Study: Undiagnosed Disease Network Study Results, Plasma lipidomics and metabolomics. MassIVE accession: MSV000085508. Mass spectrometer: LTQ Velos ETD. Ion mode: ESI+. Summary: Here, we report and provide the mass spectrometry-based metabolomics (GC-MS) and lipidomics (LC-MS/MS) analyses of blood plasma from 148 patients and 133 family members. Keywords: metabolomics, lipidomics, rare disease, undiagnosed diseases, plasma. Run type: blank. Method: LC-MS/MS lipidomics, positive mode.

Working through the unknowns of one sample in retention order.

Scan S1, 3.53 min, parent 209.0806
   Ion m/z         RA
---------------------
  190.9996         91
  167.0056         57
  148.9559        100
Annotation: Best ion formula, uncertain: C11H13O4+. A better scan would help confirm this. Some main peaks are unassigned, so the spectrum may be mixed.

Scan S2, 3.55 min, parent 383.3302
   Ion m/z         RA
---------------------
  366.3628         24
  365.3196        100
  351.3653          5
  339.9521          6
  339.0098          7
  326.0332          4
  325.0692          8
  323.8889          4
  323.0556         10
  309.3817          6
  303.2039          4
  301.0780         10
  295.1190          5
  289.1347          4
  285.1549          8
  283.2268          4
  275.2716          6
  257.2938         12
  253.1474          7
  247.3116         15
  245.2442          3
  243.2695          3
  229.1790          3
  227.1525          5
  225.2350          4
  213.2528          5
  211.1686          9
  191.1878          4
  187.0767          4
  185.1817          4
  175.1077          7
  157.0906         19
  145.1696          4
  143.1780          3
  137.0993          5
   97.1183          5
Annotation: Best ion formula, uncertain: C27H43O+. Likely class: Steroids and steroid derivatives. (p = 0.84).
Fragment ions: 275.2716 C20H35+ | 365.3196 C27H41+

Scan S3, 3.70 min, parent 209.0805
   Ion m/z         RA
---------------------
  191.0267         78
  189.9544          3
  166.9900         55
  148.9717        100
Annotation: Likely calcium adduct ion: CaC5H17N2O4+. A better scan would help confirm this. (p = 0.69)
